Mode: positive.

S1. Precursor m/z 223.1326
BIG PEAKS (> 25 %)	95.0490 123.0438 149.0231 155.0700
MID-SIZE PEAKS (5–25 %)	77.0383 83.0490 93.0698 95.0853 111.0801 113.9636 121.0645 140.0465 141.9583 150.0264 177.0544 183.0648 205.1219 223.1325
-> The ion is C13H19O3+. Eluted at 506 s.

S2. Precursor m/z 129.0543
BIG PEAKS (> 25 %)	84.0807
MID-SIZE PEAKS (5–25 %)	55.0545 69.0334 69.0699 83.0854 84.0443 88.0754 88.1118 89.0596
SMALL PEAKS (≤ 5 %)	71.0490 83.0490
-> Losses from the precursor: C2H2O3 to 55.0545. Low-mass fragments fit 89.0596 C4H9O2+, 84.0443 C4H6NO+, 69.0699 C5H9+, 69.0334 C4H5O+, 55.0545 C4H7+. Commonly read as 89.0596 (polyethylene glycol unit), though other structures fit. Eluted at 513 s.

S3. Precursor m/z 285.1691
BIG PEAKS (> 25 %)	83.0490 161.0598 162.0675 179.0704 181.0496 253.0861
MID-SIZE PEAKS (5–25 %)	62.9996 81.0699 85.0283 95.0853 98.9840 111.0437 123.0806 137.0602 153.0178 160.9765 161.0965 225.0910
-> Ion formula probably C15H25O5+. Much of the strong signal is not assigned to this ion. Eluted at 513 s.

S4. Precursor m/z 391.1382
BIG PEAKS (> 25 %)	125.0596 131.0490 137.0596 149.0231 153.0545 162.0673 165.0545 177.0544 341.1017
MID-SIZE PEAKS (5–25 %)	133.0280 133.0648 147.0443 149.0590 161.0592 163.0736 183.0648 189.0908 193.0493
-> Ion formula probably C20H23O8+. This spectrum alone may not be enough to confirm it. Eluted at 474 s.
Peak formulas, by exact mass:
125.0596 C7H9O2+
131.0490 C9H7O+
133.0280 C8H5O2+
133.0648 C9H9O+
137.0596 C8H9O2+
147.0443 C9H7O2+
149.0231 C8H5O3+
149.0590 C9H9O2+
153.0545 C8H9O3+
161.0592 C10H9O2+
162.0673 C10H10O2+•
165.0545 C9H9O3+
177.0544 C10H9O3+
183.0648 C9H11O4+
189.0908 C12H13O2+
193.0493 C10H9O4+
341.1017 C19H17O6+

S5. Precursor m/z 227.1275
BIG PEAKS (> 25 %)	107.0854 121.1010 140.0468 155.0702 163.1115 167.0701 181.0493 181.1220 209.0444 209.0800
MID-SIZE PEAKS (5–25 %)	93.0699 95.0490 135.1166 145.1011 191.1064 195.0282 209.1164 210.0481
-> Likely formula C12H18O4 ([M+H]+, ion C12H19O4+). Eluted at 478 s.
Peak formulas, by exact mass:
93.0699 C7H9+
95.0490 C6H7O+
107.0854 C8H11+
121.1010 C9H13+
135.1166 C10H15+
140.0468 C7H8O3+•
145.1011 C11H13+
155.0702 C8H11O3+
163.1115 C11H15O+
167.0701 C9H11O3+
181.1220 C11H17O2+
191.1064 C12H15O2+
209.1164 C12H17O3+

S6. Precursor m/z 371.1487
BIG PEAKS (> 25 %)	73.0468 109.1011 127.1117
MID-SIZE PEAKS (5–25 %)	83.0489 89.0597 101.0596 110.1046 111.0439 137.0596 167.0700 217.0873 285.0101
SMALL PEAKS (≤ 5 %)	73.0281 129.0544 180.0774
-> Ion formula probably C21H23O6+. Eluted at 508 s.
Peak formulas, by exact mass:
73.0281 C3H5O2+
83.0489 C5H7O+
101.0596 C5H9O2+
109.1011 C8H13+
111.0439 C6H7O2+
127.1117 C8H15O+
129.0544 C6H9O3+
137.0596 C8H9O2+
167.0700 C9H11O3+

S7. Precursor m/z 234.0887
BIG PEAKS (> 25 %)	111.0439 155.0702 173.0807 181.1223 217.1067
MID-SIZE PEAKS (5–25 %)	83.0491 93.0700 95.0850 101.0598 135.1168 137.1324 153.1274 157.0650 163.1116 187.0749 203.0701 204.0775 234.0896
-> Losses from the precursor: CH2O to 204.0775. Low-mass fragments fit 155.0702 C8H11O3+, 153.1274 C10H17O+, 111.0439 C6H7O2+, 101.0598 C5H9O2+, 95.0850 C7H11+, 93.0700 C7H9+, 83.0491 C5H7O+. Eluted at 518 s.

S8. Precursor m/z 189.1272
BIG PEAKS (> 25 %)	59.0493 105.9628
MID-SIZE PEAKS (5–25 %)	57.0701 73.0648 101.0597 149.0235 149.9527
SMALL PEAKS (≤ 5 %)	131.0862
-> Likely formula C13H16O ([M+H]+, ion C13H17O+). Eluted at 496 s.
Peak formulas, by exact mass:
57.0701 C4H9+
59.0493 C3H7O+
73.0648 C4H9O+
131.0862 C10H11+
Candidates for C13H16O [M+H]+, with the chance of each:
2-methyl-5-[2-(4-methylcyclopenta-1,3-dien-1-yl)ethyl]furan, CC1=CC=C(CCc2ccc(C)o2)C1: 0.13
[1-(2-propen-1-yloxy)-3-buten-1-yl]Benzene, C=CCOC(CC=C)c1ccccc1: 0.04
not listed: 0.83

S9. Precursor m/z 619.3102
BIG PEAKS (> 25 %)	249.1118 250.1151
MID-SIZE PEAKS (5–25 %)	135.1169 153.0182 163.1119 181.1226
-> Low-mass fragments fit 163.1119 C11H15O+, 135.1169 C10H15+. Eluted at 519 s.

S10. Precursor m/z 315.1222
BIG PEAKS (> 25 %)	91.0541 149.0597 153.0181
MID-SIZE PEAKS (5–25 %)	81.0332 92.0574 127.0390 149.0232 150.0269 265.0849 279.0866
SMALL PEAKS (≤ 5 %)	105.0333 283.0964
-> Likely formula C18H18O5 ([M+H]+, ion C18H19O5+). Eluted at 481 s.
Peak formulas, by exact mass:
81.0332 C5H5O+
91.0541 C7H7+
105.0333 C7H5O+
127.0390 C6H7O3+
149.0232 C8H5O3+
149.0597 C9H9O2+
153.0181 C7H5O4+
265.0849 C17H13O3+
283.0964 C17H15O4+

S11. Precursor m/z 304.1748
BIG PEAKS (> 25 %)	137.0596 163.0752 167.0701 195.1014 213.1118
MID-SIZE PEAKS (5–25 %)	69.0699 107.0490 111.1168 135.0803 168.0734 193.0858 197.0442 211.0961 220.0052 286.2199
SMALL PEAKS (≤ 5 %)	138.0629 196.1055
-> Ion formula probably C14H26NO6+. Eluted at 477 s.
Peak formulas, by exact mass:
69.0699 C5H9+
107.0490 C7H7O+
111.1168 C8H15+
135.0803 C9H11O+
137.0596 C8H9O2+
163.0752 C10H11O2+
167.0701 C9H11O3+
193.0858 C11H13O3+
195.1014 C11H15O3+
211.0961 C11H15O4+
213.1118 C11H17O4+

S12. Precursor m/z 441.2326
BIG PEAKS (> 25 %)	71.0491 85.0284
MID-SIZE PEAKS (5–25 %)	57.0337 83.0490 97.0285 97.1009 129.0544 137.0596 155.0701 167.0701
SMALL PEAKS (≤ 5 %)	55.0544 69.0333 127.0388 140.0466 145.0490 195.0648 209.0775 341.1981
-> Likely formula C19H36O11 ([M+H]+, ion C19H37O11+). Eluted at 496 s.
Peak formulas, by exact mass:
55.0544 C4H7+
57.0337 C3H5O+
69.0333 C4H5O+
71.0491 C4H7O+
83.0490 C5H7O+
85.0284 C4H5O2+
97.0285 C5H5O2+
97.1009 C7H13+
127.0388 C6H7O3+
129.0544 C6H9O3+
137.0596 C8H9O2+
145.0490 C6H9O4+
155.0701 C8H11O3+
167.0701 C9H11O3+
195.0648 C10H11O4+

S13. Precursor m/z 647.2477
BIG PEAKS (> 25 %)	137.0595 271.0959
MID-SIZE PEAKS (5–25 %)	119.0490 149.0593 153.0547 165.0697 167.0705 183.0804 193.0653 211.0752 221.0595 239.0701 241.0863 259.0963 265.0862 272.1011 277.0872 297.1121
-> Candidate ion formulas, none certain: C36H39O11+ (92% of fragment height). If right, neutral C36H38O11, [M+H]+. If C36H39O11+: main product ions: 297.1121 C18H17O4+, 271.0959 C16H15O4+, 265.0862 C17H13O3+, 259.0963 C15H15O4+, 241.0863 C15H13O3+, 239.0701 C15H11O3+, 221.0595 C15H9O2+, 211.0752 C14H11O2+, 193.0653 C14H9O+, 183.0804 C13H11O+, 167.0705 C9H11O3+, 165.0697 C13H9+, 153.0547 C8H9O3+, 149.0593 C9H9O2+, 137.0595 C8H9O2+, 119.0490 C8H7O+. Eluted at 512 s.

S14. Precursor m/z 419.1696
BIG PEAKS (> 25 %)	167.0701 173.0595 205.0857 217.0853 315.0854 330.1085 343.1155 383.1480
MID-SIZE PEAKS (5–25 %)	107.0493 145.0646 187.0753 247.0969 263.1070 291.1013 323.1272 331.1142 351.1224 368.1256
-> Tentatively syringaresinol, COc1cc(C2OCC3C(c4cc(OC)c(O)c(OC)c4)OCC23)cc(OC)c1O (C22H26O8, [M+H]+). Eluted at 494 s.
Peak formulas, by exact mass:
107.0493 C7H7O+
145.0646 C10H9O+
167.0701 C9H11O3+
173.0595 C11H9O2+
187.0753 C12H11O2+
205.0857 C12H13O3+
217.0853 C13H13O3+
247.0969 C14H15O4+
291.1013 C19H15O3+
315.0854 C17H15O6+
323.1272 C20H19O4+
330.1085 C18H18O6+•
343.1155 C19H19O6+
351.1224 C21H19O5+
368.1256 C21H20O6+•
383.1480 C22H23O6+
Candidates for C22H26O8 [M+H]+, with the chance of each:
syringaresinol, COc1cc(C2OCC3C(c4cc(OC)c(O)c(OC)c4)OCC23)cc(OC)c1O: 0.65
not listed: 0.35

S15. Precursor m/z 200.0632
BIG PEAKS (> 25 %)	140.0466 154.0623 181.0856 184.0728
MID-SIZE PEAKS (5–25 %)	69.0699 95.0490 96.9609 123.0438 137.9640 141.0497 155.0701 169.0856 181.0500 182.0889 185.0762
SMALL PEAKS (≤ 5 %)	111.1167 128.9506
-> Not annotated. Eluted at 485 s.

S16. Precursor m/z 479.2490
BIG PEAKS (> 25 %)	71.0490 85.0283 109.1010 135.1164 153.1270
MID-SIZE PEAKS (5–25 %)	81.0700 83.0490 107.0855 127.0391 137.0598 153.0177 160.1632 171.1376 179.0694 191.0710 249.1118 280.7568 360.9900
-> Ion formula probably C22H39O11+. Eluted at 509 s.
Peak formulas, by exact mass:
71.0490 C4H7O+
81.0700 C6H9+
83.0490 C5H7O+
85.0283 C4H5O2+
107.0855 C8H11+
109.1010 C8H13+
127.0391 C6H7O3+
135.1164 C10H15+
137.0598 C8H9O2+
153.0177 C7H5O4+
153.1270 C10H17O+
171.1376 C10H19O2+
179.0694 C10H11O3+
191.0710 C11H11O3+
249.1118 C14H17O4+
Candidates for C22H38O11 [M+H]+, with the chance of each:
CC1OC(OCC2OC(OC3CC4CCC3(C)OC4(C)C)C(O)C(O)C2O)C(O)C(O)C1O: 0.12
not listed: 0.88

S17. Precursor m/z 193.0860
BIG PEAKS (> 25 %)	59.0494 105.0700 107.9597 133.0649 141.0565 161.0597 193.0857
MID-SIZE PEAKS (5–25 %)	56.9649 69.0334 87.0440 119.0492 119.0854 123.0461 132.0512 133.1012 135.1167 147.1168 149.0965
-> Ion formula probably C11H13O3+. Another ion of the same compound would help confirm this. Eluted at 466 s.
Peak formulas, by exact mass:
59.0494 C3H7O+
69.0334 C4H5O+
87.0440 C4H7O2+
105.0700 C8H9+
119.0492 C8H7O+
119.0854 C9H11+
133.0649 C9H9O+
149.0965 C10H13O+
161.0597 C10H9O2+
193.0857 C11H13O3+ (precursor)

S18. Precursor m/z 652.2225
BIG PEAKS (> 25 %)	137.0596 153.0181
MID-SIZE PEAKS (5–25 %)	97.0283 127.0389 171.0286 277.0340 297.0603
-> Ion formula probably C30H38NO15+. Eluted at 468 s.
Peak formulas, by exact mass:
97.0283 C5H5O2+
127.0389 C6H7O3+
137.0596 C8H9O2+
153.0181 C7H5O4+
171.0286 C7H7O5+
277.0340 C13H9O7+
297.0603 C13H13O8+

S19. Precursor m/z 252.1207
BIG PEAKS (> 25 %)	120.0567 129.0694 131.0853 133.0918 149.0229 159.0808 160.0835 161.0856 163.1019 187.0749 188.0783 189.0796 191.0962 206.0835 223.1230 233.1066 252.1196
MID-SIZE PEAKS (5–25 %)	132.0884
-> Low-mass fragments fit 129.0694 C10H9+. Eluted at 518 s.

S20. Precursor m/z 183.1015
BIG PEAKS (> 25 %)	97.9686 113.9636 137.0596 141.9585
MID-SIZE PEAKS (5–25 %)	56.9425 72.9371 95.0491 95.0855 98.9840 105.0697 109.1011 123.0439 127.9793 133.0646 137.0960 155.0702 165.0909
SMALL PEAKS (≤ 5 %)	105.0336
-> Ion formula probably C10H15O3+. Much of the strong signal is not assigned to this ion. Eluted at 497 s.

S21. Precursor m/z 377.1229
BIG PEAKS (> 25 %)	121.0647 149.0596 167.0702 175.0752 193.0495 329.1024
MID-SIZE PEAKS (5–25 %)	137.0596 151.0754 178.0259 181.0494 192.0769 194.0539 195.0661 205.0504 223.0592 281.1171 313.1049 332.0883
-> Likely formula C19H20O8 ([M+H]+, ion C19H21O8+). Eluted at 495 s.
Peak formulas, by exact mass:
121.0647 C8H9O+
137.0596 C8H9O2+
149.0596 C9H9O2+
151.0754 C9H11O2+
167.0702 C9H11O3+
175.0752 C11H11O2+
178.0259 C9H6O4+•
181.0494 C9H9O4+
192.0769 C11H12O3+•
193.0495 C10H9O4+
223.0592 C11H11O5+
281.1171 C18H17O3+
329.1024 C18H17O6+
332.0883 C17H16O7+•

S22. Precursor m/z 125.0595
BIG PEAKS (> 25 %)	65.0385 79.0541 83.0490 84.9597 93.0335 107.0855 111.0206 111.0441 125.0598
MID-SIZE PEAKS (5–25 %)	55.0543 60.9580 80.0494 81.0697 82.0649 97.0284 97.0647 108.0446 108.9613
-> The ion is C7H9O2+. May be an in-source fragment. Eluted at 473 s.
Peak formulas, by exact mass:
55.0543 C4H7+
65.0385 C5H5+
79.0541 C6H7+
81.0697 C6H9+
83.0490 C5H7O+
93.0335 C6H5O+
97.0284 C5H5O2+
97.0647 C6H9O+
111.0441 C6H7O2+
125.0598 C7H9O2+ (precursor)

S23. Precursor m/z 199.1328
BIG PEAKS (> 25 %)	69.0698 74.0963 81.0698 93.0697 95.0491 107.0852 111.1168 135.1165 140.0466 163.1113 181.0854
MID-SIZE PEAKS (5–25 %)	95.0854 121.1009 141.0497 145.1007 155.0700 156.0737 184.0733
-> Likely formula C11H18O3 ([M+H]+, ion C11H19O3+). Eluted at 522 s.
Peak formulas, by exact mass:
69.0698 C5H9+
81.0698 C6H9+
93.0697 C7H9+
95.0491 C6H7O+
95.0854 C7H11+
107.0852 C8H11+
111.1168 C8H15+
121.1009 C9H13+
135.1165 C10H15+
145.1007 C11H13+
155.0700 C8H11O3+
163.1113 C11H15O+

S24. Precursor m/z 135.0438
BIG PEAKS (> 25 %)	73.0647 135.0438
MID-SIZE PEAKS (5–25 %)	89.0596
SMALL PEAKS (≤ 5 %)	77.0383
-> The ion is C8H7O2+. Another ion of the same compound would help confirm this. Much of the strong signal is not assigned to this ion. Eluted at 521 s.

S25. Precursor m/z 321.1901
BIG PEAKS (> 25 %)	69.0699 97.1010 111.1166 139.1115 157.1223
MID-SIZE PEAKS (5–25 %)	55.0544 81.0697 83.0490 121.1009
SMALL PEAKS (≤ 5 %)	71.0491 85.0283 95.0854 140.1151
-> Likely formula C15H28O7 ([M+H]+, ion C15H29O7+). Eluted at 513 s.
Peak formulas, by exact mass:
55.0544 C4H7+
69.0699 C5H9+
71.0491 C4H7O+
81.0697 C6H9+
83.0490 C5H7O+
85.0283 C4H5O2+
95.0854 C7H11+
97.1010 C7H13+
111.1166 C8H15+
121.1009 C9H13+
139.1115 C9H15O+
157.1223 C9H17O2+

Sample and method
Listed for the study as a whole: Aspergillaceae sp., Meruliaceae sp.
Acquired on: Q Exactive Plus
Preparation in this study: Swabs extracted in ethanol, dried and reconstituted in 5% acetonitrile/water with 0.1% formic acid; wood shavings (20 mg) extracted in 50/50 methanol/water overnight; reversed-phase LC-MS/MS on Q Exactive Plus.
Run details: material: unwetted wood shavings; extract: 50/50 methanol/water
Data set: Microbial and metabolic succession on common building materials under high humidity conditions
